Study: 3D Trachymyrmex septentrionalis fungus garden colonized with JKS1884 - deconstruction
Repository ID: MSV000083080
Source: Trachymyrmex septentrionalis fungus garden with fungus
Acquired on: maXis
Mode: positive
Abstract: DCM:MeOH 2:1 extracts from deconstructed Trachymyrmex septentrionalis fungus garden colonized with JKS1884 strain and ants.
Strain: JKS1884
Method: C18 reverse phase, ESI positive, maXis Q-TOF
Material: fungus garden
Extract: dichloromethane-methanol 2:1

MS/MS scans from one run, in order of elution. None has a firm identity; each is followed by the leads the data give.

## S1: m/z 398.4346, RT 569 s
m/z 184.2036[5] / 272.2912[25] / 282.3142[9] / 283.3143[11] / 286.3161[5] / 296.3289[10] / 310.3469[100] (C21H44N+ (loss of C5H12O)) / 311.3476[29] / 312.3645[9] (C21H46N+ (loss of C5H10O)) / 328.3581[81] (C21H46NO+ (loss of C5H10)) / 329.3641[10] / 330.3694[5] / 338.3832[10] / 340.3656[6] / 342.3608[5] / 352.3981[6] / 396.4591[26] / 398.4373[18] (C26H56NO+ (precursor))
-> Tentative composition C26H56NO+. A better scan would help confirm this. Confidence 0.84.

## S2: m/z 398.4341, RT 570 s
m/z 173.1356[5] / 240.2706[6] / 254.2884[6] / 272.2970[40] / 282.3167[22] (C19H40N+ (loss of C7H16O)) / 283.3167[7] / 296.3333[6] (C20H42N+ (loss of C6H14O)) / 310.3466[100] (C21H44N+ (loss of C5H12O)) / 311.3498[17] / 312.3611[5] / 328.3566[68] (C21H46NO+ (loss of C5H10)) / 329.3545[8] / 330.3610[7] / 338.3834[7] / 352.3910[6] / 396.4130[10] / 396.4592[13] / 398.4355[21] (C26H56NO+ (precursor))
-> Tentative composition C26H56NO+. A better scan would help confirm this. Confidence 0.84.

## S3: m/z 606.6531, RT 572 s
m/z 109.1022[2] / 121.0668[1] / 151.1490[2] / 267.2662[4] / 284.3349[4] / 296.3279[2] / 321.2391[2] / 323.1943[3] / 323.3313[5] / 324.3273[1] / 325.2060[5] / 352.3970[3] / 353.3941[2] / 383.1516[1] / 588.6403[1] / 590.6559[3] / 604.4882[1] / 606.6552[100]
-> By mass alone: 151.1490 C11H19+, 109.1022 C8H13+.

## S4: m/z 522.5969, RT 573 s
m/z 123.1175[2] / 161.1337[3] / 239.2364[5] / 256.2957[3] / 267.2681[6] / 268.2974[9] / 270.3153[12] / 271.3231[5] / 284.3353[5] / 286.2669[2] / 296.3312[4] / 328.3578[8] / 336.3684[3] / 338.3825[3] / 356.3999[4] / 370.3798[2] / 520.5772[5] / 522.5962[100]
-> Tentative composition C36H76N+.

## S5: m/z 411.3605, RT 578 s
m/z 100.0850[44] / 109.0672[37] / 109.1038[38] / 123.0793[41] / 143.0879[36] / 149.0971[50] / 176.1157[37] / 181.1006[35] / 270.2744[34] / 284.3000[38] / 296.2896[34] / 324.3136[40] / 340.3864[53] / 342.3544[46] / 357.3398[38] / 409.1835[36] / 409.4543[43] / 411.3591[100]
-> Composition C29H47O+; not identified further. A better scan would help confirm this.

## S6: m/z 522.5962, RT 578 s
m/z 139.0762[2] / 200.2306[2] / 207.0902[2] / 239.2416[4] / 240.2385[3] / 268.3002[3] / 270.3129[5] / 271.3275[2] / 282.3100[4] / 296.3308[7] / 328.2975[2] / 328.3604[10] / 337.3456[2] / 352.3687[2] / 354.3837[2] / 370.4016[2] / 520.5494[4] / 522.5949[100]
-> Tentative composition C36H76N+.

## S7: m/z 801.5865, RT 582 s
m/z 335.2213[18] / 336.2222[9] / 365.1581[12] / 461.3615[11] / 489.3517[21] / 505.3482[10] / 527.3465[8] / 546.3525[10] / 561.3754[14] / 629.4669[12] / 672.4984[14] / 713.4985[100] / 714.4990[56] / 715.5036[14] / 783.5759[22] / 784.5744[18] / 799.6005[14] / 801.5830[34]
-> Mass differences fit H2O to 783.5759.

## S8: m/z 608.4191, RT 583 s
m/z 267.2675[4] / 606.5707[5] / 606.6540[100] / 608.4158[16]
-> Tentative composition C36H60NNaO3P+. Another ion of the same compound would help confirm this.

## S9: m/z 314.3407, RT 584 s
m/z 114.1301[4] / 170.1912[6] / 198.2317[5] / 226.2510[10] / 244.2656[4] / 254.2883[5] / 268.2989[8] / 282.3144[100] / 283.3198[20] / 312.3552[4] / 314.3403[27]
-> Mass differences fit CH4O to 282.3144. By mass alone: 170.1912 C11H24N+.

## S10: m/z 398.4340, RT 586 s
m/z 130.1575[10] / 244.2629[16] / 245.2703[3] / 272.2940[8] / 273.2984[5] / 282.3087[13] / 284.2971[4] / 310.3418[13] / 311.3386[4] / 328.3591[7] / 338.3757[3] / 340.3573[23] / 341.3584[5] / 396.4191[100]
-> Tentative composition C26H56NO+. A better scan would help confirm this.

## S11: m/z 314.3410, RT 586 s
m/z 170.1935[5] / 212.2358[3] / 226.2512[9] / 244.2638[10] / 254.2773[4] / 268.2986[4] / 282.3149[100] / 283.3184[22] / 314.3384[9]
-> Candidate ion formulas, none certain: C20H44NO+ 0.47. Mass differences fit CH4O to 282.3149.

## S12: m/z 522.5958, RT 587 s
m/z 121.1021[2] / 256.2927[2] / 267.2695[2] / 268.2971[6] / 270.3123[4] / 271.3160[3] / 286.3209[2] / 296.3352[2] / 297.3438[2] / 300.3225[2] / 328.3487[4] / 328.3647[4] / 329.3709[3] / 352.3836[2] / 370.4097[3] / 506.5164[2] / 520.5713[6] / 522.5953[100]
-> Tentative composition C36H76N+.

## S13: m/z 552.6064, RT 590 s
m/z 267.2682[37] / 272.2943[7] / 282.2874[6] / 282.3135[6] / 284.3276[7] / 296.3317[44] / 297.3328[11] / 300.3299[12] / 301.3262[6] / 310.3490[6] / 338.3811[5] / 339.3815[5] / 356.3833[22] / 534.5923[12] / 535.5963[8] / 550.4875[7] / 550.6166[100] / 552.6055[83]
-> Tentative composition C37H78NO+.

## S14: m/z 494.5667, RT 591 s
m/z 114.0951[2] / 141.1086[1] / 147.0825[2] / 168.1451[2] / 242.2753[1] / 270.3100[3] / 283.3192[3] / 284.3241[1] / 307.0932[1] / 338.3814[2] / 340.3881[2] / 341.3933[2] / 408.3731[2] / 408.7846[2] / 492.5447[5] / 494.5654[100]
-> Tentative composition C34H72N+. A better scan would help confirm this.

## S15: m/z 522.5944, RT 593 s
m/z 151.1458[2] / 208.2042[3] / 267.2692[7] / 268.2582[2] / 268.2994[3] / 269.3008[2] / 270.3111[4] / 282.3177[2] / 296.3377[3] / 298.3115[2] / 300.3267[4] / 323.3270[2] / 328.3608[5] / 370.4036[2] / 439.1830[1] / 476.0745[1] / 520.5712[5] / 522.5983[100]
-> Tentative composition C36H76N+. A better scan would help confirm this.

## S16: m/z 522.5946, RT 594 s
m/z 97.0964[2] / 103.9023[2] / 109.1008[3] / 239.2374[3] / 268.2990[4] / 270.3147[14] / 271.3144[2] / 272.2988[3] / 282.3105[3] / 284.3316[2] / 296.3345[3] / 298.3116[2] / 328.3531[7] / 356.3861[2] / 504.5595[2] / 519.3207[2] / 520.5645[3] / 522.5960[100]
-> Tentative composition C36H76N+.

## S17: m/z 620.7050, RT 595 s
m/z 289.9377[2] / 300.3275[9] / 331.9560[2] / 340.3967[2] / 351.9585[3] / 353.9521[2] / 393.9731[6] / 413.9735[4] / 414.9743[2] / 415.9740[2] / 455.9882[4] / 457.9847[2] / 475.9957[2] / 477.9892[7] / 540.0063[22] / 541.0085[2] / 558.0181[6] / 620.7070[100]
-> Reads as inorganic or metal-containing ion. Confidence 0.80.

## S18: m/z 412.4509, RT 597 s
m/z 95.0881[5] / 157.1022[4] / 254.2723[4] / 282.3149[62] (C19H40N+ (loss of C8H18O)) / 283.3190[9] / 284.3292[22] / 285.3382[4] / 300.3270[100] (C19H42NO+ (loss of C8H16)) / 301.3268[21] / 310.3495[4] / 328.3555[5] / 352.4075[3] / 368.3983[4] / 410.4715[62] / 412.4550[10] (C27H58NO+ (precursor))
-> C27H58NO+; most likely C27H58NO as [M]+. No structure assigned. Likely class: Organonitrogen compounds. A better scan would help confirm this. Confidence 0.85.

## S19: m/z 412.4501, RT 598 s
m/z 97.0863[4] / 100.1171[6] / 198.2248[7] / 212.2361[5] / 226.2555[4] / 240.2689[4] (C16H34N+ (loss of C11H24O)) / 269.3029[4] / 282.2658[8] / 282.3151[56] (C19H40N+ (loss of C8H18O)) / 283.3187[25] / 284.3285[28] / 285.3367[9] / 300.3253[100] (C19H42NO+ (loss of C8H16)) / 301.3288[31] / 324.3643[6] (C22H46N+ (loss of C5H12O)) / 366.3962[4] / 410.4681[42] / 412.4502[16] (C27H58NO+ (precursor))
-> C27H58NO+; most likely C27H58NO as [M]+. No structure assigned. Likely class: Organonitrogen compounds. A better scan would help confirm this. Confidence 0.85.

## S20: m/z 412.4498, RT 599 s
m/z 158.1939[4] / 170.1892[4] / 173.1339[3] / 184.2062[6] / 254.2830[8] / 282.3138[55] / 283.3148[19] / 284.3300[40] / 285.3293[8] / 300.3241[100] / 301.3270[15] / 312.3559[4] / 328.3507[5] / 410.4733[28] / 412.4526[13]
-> Composition C27H58NO+; not identified further. A better scan would help confirm this.

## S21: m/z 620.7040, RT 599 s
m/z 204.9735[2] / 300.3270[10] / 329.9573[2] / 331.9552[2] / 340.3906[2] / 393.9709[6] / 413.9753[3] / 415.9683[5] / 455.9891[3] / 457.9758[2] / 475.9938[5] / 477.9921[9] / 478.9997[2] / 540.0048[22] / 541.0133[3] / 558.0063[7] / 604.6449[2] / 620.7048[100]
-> Reads as inorganic or metal-containing ion. Confidence 0.80.

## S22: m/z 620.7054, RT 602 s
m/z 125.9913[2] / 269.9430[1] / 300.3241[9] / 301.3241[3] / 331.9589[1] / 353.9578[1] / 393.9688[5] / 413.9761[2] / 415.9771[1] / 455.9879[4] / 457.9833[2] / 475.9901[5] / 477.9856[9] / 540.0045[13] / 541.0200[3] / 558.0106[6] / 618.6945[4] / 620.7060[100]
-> Reads as inorganic or metal-containing ion. Confidence 0.80.

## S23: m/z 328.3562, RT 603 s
m/z 174.1830[4] / 282.3147[100] (C19H40N+ (loss of C2H6O)) / 283.3171[21] / 328.3569[13] (C21H46NO+ (precursor))
-> C21H46NO+; most likely C21H45NO as [M+H]+. No structure assigned. A better scan would help confirm this. Confidence 0.84.

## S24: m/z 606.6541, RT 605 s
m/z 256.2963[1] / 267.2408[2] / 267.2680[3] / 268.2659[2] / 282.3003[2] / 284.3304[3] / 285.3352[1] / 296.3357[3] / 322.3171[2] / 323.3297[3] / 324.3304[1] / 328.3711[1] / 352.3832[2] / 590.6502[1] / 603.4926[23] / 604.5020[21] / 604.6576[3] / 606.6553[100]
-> Reads as siloxane background ion. A better scan would help confirm this. Confidence 0.93.

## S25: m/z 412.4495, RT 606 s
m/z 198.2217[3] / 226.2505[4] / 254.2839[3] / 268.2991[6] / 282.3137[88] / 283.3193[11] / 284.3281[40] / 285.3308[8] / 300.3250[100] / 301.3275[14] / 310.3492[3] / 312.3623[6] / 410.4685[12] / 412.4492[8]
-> Tentative composition C27H58NO+. A better scan would help confirm this.
